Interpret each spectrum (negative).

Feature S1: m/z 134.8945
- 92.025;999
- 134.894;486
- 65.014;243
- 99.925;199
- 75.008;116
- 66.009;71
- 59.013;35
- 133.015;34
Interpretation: Formula: undetermined. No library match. The spectrum may be mixed. Retention 169 s. CE 35.

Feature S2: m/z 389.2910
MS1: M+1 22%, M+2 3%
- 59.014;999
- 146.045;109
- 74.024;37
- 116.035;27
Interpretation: The ion is C21H41O6-. This scan alone may not settle the call. (p = 0.94). Retention 170 s. CE 35.
Peak assignments: 59.014: C2H3O2-

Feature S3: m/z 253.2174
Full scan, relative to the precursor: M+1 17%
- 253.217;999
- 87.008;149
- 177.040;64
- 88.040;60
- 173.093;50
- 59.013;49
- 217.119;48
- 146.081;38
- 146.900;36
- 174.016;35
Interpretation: Tentative composition C16H29O2-. Retention 171 s. CE 35.

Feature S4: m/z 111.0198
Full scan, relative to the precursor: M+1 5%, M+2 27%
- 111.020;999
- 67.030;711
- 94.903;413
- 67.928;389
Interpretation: The ion is C4H3N2O2-. This scan alone may not settle the call. Retention 171 s. CE 35.

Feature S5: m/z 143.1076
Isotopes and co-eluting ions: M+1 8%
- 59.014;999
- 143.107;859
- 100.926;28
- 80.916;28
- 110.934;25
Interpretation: Likely formula C8H16O2 ([M-H]-, ion C8H15O2-). (p = 0.79). Retention 172 s. CE 35.
Structure candidates for C8H16O2 [M-H]-, most likely first: Hexyl acetate, CCCCCCOC(C)=O 0.09; octanoate, CCCCCCCC(=O)O 0.09; other 0.82
Peak assignments: 59.014: C2H3O2- (C6H12 lost); 143.107: C8H15O2- (precursor)

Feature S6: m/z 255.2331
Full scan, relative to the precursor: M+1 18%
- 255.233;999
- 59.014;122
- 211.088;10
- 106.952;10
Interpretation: Likely formula C16H32O2 ([M-H]-, ion C16H31O2-). (p = 0.83). Retention 172 s. CE 35.
Structure candidates for C16H32O2 [M-H]-, most likely first: tetradecan-2-yl acetate, CCCCCCCCCCCCC(C)OC(C)=O 0.09; tetradecan-6-yl acetate, CCCCCCCCC(CCCCC)OC(C)=O 0.07; Tetradecyl acetate, CCCCCCCCCCCCCCOC(C)=O 0.07; tetradecan-7-yl acetate, CCCCCCCC(CCCCCC)OC(C)=O 0.07; other 0.70
Peak assignments: 59.014: C2H3O2- (C14H28 lost); 255.233: C16H31O2- (precursor)

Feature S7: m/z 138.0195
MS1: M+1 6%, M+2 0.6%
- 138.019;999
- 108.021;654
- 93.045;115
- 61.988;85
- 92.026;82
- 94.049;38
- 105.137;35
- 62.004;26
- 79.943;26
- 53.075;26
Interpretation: The ion is C6H4NO3-. Retention 172 s. CE 35.

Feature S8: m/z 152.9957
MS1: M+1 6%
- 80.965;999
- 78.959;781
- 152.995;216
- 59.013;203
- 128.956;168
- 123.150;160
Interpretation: The ion is C3H6O5P-. This scan alone may not settle the call. Some main peaks are unassigned, so the spectrum may be mixed. Retention 173 s. CE 35.

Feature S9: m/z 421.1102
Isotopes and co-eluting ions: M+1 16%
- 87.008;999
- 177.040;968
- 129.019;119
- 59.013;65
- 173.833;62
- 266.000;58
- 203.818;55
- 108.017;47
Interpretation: Formula: undetermined. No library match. Retention 173 s. CE 35.

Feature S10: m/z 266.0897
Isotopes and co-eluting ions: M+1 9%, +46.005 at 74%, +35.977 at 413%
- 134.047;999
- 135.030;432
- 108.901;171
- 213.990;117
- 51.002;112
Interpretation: [M-H]- of C10H13N5O4; a weak lead is Adenosine, Nc1ncnc2c1ncn2C1OC(CO)C(O)C1O or something close to it. (p = 0.64). Retention 173 s. CE 35.
Structure candidates for C10H13N5O4 [M-H]-, most likely first: Adenosine, Nc1ncnc2c1ncn2C1OC(CO)C(O)C1O 0.32; 2-(hydroxymethyl)-5-(2-imino-1H-purin-9-yl)oxolane-3,4-diol, N=c1nc2c(c[nH]1)ncn2C1OC(CO)C(O)C1O 0.07; Nc1nncc2c1ncn2C1OC(CO)C(O)C1O 0.04; Nc1cnnc2c1ncn2C1OC(CO)C(O)C1O 0.03; Nc1ncnc2cn(C3OC(CO)C(O)C3O)nc12 0.03; other 0.51
Peak assignments: 134.047: C5H4N5- (C5H8O4 lost); 135.030: C5H3N4O- (C5H9NO3 lost)

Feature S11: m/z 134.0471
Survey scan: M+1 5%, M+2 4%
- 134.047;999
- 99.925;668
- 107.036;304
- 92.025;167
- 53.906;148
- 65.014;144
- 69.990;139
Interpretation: The ion is C5H4N5-. This scan alone may not settle the call. Retention 173 s. CE 35.

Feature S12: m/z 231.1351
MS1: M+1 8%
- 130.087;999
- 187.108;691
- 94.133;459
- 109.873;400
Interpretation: Likely formula C10H20N2O4 ([M-H]-, ion C10H19N2O4-). Likely class: Carboxylic acids and derivatives. (p = 0.81). Retention 173 s. CE 35.
Structure candidates for C10H20N2O4 [M-H]-, most likely first: Threonylleucine, CC(C)CC(NC(=O)C(N)C(C)O)C(=O)O 0.28; Thr-Ile, CCC(C)C(NC(=O)C(N)C(C)O)C(=O)O 0.15; other 0.57
Peak assignments: 130.087: C6H12NO2- (C4H7NO2 lost); 187.108: C8H15N2O3- (C2H4O lost)

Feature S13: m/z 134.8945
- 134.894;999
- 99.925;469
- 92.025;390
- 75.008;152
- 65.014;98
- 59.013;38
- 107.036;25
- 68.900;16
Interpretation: Formula: undetermined. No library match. Retention 174 s. CE 35.

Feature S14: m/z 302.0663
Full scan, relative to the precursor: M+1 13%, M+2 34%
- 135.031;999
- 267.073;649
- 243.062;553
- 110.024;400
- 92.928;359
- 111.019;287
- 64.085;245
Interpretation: Tentative composition C10H13ClN5O4-. Another ion of the same compound would help confirm this. Some main peaks are unassigned, so the spectrum may be mixed. Retention 174 s. CE 35.

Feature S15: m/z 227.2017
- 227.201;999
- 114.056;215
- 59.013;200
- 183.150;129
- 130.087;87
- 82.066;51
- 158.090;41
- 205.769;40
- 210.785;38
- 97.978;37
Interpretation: Likely formula C14H28O2 ([M-H]-, ion C14H27O2-). The spectrum may be mixed. Retention 174 s. CE 35.

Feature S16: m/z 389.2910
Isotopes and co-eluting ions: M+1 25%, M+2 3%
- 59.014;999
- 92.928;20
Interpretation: Tentative composition C21H41O6-. (p = 0.84). Retention 174 s. CE 35.
Peak assignments: 59.014: C2H3O2-

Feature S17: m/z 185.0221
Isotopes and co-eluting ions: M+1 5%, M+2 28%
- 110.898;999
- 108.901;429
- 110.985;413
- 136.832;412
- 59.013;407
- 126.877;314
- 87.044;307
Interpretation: Reads as inorganic or metal-containing ion. (p = 0.65). Retention 175 s. CE 35.

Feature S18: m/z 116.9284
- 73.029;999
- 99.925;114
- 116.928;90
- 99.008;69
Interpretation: Formula: undetermined. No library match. The spectrum may be mixed. Retention 175 s. CE 35.

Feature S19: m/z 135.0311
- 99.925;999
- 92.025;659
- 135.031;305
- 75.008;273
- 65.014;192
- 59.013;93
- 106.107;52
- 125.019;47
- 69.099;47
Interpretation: The ion is C5H3N4O-. This scan alone may not settle the call. The spectrum may be mixed. Retention 176 s. CE 35.

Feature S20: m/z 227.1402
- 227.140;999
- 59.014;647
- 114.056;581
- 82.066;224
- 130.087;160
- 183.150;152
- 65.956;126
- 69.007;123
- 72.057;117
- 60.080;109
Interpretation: Likely formula C11H20N2O3 ([M-H]-, ion C11H19N2O3-). This scan alone may not settle the call. (p = 0.83) The spectrum may be mixed. Retention 176 s. CE 35.
Structure candidates for C11H20N2O3 [M-H]-, most likely first: Leucylproline, CC(C)CC(N)C(=O)N1CCCC1C(=O)O 0.05; H-Ile-Pro-OH, CCC(C)C(N)C(=O)N1CCCC1C(=O)O 0.05; CC1(O)CC2(C)N(O)C3CCCCC3N2O1 0.04; other 0.86
Peak assignments: 59.014: C2H3O2- (C9H16N2O lost); 82.066: C5H8N- (C6H11NO3 lost); 114.056: C5H8NO2- (C6H11NO lost); 130.087: C6H12NO2- (C5H7NO lost); 183.150: C10H19N2O- (CO2 lost); 227.140: C11H19N2O3- (precursor)

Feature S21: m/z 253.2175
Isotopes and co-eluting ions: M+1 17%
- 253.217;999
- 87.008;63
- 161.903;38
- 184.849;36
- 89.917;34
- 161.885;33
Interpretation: Tentative composition C16H29O2-. Retention 176 s. CE 35.

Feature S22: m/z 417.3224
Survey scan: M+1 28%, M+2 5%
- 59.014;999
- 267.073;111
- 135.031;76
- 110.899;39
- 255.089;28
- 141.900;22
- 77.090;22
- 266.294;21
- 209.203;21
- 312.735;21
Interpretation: The ion is C23H45O6-. This scan alone may not settle the call. (p = 0.91). Retention 176 s. CE 35.
Peak assignments: 59.014: C2H3O2-

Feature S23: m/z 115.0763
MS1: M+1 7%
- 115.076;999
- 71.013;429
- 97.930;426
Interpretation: Tentative composition C6H11O2-. This scan alone may not settle the call. (p = 0.88). Retention 177 s. CE 35.
Peak assignments: 71.013: C3H3O2- (C3H8 lost); 115.076: C6H11O2- (precursor)

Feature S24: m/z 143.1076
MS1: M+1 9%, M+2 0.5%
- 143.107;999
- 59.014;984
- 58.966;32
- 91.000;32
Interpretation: Likely formula C8H16O2 ([M-H]-, ion C8H15O2-). (p = 0.82). Retention 177 s. CE 35.
Structure candidates for C8H16O2 [M-H]-, most likely first: Hexyl acetate, CCCCCCOC(C)=O 0.25; other 0.75
Peak assignments: 59.014: C2H3O2- (C6H12 lost); 143.107: C8H15O2- (precursor)

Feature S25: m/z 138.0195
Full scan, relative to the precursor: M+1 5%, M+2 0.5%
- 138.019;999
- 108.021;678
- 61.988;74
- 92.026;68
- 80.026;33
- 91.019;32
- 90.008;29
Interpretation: The ion is C6H4NO3-. Retention 177 s. CE 35.

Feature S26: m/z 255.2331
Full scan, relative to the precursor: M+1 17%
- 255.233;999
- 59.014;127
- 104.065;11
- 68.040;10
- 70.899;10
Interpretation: Likely formula C16H32O2 ([M-H]-, ion C16H31O2-). (p = 0.81). Retention 177 s. CE 35.
Structure candidates for C16H32O2 [M-H]-, most likely first: tetradecan-2-yl acetate, CCCCCCCCCCCCC(C)OC(C)=O 0.09; tetradecan-6-yl acetate, CCCCCCCCC(CCCCC)OC(C)=O 0.08; tetradecan-7-yl acetate, CCCCCCCC(CCCCCC)OC(C)=O 0.07; other 0.76
Peak assignments: 59.014: C2H3O2- (C14H28 lost); 255.233: C16H31O2- (precursor)

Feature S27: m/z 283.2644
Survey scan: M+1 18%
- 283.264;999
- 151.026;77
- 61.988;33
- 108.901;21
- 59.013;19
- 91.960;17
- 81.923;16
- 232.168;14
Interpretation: Tentative composition C18H35O2-. Retention 178 s. CE 35.

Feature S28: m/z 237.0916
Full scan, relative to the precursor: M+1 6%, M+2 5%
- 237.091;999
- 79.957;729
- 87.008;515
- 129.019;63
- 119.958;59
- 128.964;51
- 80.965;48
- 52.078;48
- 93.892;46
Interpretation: [M-H]- of C8H18N2O4S; a weak lead is 4-(2-Hydroxyethyl)-1-piperazineethanesulfonic acid, O=S(=O)(O)CCN1CCN(CCO)CC1 or something close to it. (p = 0.61). Retention 178 s. CE 35.
Structure candidates for C8H18N2O4S [M-H]-, most likely first: 4-(2-Hydroxyethyl)-1-piperazineethanesulfonic acid, O=S(=O)(O)CCN1CCN(CCO)CC1 0.29; other 0.71
Peak assignments: 80.965: HO3S- (C8H16N2O lost); 87.008: C3H3O3- (C5H14N2OS lost); 128.964: C4HO3S- (C4H16N2O lost); 129.019: C5H5O4- (C3H12N2S lost); 237.091: C8H17N2O4S- (precursor)

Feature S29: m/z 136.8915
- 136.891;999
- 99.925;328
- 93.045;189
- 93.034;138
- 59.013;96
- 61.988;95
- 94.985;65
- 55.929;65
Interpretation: Formula: undetermined. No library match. Retention 178 s. CE 35.

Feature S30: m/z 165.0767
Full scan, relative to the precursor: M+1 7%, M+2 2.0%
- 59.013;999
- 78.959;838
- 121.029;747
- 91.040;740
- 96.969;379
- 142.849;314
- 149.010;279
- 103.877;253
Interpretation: Tentative composition C6H13O5-. This scan alone may not settle the call. Some main peaks are unassigned, so the spectrum may be mixed. Retention 178 s. CE 35.

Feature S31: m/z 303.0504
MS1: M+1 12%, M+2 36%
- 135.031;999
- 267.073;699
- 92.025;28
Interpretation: Likely Inosine, O=c1nc[nH]c2c1ncn2C1OC(CO)C(O)C1O (C10H12N4O5, [M+Cl]-). (p = 0.78). Retention 178 s. CE 35.
Structure candidates for C10H12N4O5 [M+Cl]-, most likely first: Inosine, O=c1nc[nH]c2c1ncn2C1OC(CO)C(O)C1O 0.78; other 0.22
Peak assignments: 135.031: C5H3N4O- (C5H9ClO4 lost); 267.073: C10H11N4O5- (HCl lost)

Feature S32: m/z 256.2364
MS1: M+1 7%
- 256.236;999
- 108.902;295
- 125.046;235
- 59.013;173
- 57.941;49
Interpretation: The ion is C16H31O2-. The selected precursor is its M+1 isotope peak. Retention 178 s. CE 35.

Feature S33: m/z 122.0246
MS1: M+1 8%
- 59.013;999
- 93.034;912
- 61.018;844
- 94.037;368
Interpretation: Tentative composition C6H4NO2-. This scan alone may not settle the call. Retention 179 s. CE 35.

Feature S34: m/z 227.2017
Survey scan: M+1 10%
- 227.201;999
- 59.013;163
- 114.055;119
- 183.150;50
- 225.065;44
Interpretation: The ion is C14H27O2-. Retention 179 s. CE 35.

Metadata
Organism or sample type: Vibrio cholerae
MS platform: Thermo Fusion Orbitrap
Study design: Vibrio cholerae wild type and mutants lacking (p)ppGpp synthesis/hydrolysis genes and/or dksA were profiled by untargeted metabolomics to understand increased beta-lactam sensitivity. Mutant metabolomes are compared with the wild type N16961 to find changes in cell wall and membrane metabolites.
Sample metadata: method: hilic neg; strain: N16961 background; material: bacterial cells
Title: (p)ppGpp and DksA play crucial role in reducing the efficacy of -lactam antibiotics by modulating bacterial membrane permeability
